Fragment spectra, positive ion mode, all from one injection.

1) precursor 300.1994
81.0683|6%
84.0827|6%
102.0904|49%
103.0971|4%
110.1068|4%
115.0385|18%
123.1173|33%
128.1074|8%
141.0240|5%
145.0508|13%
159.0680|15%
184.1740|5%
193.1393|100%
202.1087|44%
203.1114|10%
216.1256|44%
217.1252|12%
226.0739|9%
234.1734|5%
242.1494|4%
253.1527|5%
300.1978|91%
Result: Small ions: 128.1074 C7H14NO+, 123.1173 C9H15+. No formula scored well. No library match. RT = 181 s

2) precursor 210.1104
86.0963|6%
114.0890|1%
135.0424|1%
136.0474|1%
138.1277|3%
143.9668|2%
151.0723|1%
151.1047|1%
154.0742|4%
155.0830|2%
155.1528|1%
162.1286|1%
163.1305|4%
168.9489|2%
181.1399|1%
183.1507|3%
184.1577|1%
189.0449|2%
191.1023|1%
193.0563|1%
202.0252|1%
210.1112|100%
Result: Composition C9H17NNaO3+; not identified further. This ion alone may not settle the call. RT = 181 s

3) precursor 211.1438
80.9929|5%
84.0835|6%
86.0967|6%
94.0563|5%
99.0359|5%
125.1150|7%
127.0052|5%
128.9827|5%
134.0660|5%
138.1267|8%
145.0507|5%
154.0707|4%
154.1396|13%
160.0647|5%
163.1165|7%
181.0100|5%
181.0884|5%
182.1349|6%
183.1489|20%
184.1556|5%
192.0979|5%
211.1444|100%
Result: Mass differences fit CO to 183.1489. Peaks explained: 183.1489 C10H19N2O+, 86.0967 C5H12N+. Best ion formula, uncertain: C11H19N2O2+. RT = 176 s

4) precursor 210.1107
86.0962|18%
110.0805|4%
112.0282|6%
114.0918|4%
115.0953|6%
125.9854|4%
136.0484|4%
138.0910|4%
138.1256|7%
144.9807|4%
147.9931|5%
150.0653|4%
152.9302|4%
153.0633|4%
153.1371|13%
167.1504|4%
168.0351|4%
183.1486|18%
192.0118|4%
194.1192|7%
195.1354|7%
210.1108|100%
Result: Best ion formula, uncertain: C9H17NNaO3+. This ion alone may not settle the call. RT = 179 s

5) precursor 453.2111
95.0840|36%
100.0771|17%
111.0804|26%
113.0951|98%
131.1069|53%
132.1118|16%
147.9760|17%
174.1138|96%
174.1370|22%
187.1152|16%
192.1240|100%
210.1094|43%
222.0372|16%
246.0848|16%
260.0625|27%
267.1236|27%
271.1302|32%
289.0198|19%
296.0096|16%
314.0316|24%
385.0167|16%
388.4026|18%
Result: Small ions: 131.1069 C7H15O2+, 111.0804 C7H11O+. No formula scored well. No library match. RT = 180 s

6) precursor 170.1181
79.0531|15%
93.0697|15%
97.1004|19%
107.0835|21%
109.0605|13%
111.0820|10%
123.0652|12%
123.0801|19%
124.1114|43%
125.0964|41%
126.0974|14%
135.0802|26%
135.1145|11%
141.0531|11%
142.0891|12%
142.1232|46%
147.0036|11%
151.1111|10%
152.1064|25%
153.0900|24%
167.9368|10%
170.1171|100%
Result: Mass differences fit CO to 142.1232, H2O + NH3 to 135.0802, CH3NO to 125.0964. Main product ions: 142.1232 C8H16NO+, 124.1114 C8H14N+. Best ion formula, uncertain: C9H16NO2+. Confidence 0.83. RT = 178 s

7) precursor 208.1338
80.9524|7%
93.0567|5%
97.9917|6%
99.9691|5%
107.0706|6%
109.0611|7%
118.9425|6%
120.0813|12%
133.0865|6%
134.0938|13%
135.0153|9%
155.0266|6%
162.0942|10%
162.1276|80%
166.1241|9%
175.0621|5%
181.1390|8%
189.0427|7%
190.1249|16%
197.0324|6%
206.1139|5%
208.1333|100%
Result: Mass differences fit C2H2O to 166.1241, CH2O2 to 162.1276. Peaks explained: 162.1276 C11H16N+, 120.0813 C8H10N+. Best ion formula, uncertain: C12H18NO2+. Confidence 0.86. RT = 184 s

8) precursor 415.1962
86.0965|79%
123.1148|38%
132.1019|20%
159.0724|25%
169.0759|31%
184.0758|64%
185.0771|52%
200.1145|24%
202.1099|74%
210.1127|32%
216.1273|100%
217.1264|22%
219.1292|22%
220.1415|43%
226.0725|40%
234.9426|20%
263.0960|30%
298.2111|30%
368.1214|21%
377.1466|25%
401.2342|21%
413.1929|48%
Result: Small ions: 132.1019 C6H14NO2+, 86.0965 C5H12N+. No formula scored well. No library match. RT = 181 s

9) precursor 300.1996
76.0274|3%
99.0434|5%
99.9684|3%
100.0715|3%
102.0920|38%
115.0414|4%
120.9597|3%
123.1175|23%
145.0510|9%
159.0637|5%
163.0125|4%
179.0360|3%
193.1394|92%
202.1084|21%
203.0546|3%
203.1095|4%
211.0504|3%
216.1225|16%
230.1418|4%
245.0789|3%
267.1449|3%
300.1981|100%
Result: Small ions: 123.1175 C9H15+, 102.0920 C5H12NO+. No formula scored well. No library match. RT = 182 s

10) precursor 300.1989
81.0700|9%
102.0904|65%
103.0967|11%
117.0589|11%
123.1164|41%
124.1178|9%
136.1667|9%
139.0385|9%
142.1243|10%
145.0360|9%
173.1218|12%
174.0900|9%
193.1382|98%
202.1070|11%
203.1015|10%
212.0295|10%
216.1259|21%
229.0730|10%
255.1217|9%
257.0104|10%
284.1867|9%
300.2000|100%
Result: Small ions: 123.1164 C9H15+, 81.0700 C6H9+. No formula scored well. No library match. RT = 183 s

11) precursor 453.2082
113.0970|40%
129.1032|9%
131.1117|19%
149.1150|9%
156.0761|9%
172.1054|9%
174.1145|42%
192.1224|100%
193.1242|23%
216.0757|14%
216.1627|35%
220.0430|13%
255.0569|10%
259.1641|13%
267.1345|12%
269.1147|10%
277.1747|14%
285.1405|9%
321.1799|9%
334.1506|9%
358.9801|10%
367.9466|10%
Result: Peaks explained: 192.1224 C8H18NO4+, 113.0970 C7H13O+. Best ion formula, uncertain: C18H33N2O11+. Confidence 0.58. RT = 182 s.
Candidates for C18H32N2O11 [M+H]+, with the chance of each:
- CC(C)NC(=O)OCC(C)(COC(N)=O)CC(C)OC1OC(C(=O)O)C(O)C(O)C1O (in silico) 11%
- something else 89%

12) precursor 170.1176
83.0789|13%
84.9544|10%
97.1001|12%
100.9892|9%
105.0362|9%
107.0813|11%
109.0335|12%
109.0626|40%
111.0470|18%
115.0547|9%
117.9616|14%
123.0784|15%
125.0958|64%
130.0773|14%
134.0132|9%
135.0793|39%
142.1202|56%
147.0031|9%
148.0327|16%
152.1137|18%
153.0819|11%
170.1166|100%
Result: Mass differences fit CH3NO to 125.0958. Composition C9H16NO2+; not identified further. RT = 177 s

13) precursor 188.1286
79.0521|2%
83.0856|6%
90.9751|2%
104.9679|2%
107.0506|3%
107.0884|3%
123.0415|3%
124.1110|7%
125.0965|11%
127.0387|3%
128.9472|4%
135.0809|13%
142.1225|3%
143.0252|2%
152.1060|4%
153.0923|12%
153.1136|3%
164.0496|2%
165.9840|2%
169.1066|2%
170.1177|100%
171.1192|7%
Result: Mass differences fit H2O to 170.1177, H2O + NH3 to 153.0923. C9H18NO3+; most likely C9H17NO3 as [M+H]+. No structure assigned. Likely class: Fatty Acyls. A better scan would help confirm this. Confidence 0.92. RT = 182 s.
Candidates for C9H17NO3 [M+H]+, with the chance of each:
- 9-amino-9-oxononanoic acid, NC(=O)CCCCCCCC(=O)O 28%
- 3-(2-amino-2-oxoethyl)-5-methylhexanoic acid, CC(C)CC(CC(N)=O)CC(=O)O 5%
- something else 67%

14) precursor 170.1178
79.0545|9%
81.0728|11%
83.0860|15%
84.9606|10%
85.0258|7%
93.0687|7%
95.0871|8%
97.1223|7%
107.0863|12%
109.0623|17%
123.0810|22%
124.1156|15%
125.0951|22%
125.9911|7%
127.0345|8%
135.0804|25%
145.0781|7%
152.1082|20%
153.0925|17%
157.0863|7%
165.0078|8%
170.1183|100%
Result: Mass differences fit NH3 to 153.0925, H2O to 152.1082, H2O + NH3 to 135.0804, C3H9NO2 to 79.0545. Fragment formulas: 152.1082 C9H14NO+, 135.0804 C9H11O+, 123.0810 C8H11O+, 107.0863 C8H11+, 83.0860 C6H11+, 79.0545 C6H7+. Composition C9H16NO2+; not identified further. RT = 179 s

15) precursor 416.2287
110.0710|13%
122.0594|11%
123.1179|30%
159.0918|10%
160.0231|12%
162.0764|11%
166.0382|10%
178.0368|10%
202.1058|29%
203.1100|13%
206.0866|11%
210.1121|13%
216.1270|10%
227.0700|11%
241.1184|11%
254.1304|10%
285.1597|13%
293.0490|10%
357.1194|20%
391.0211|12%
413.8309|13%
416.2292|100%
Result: Small ions: 162.0764 C6H12NO4+, 159.0918 C10H11N2+, 110.0710 C5H8N3+. No formula scored well. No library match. RT = 183 s

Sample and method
Source: Homo sapiens
Instrument: maXis 4G
Preparation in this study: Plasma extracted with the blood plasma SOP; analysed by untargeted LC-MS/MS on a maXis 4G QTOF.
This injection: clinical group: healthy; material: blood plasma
Data set: Nobel twin study blood plasma
Keywords: blood, serum, twins, NAFLD, Cirrhosis
Accession: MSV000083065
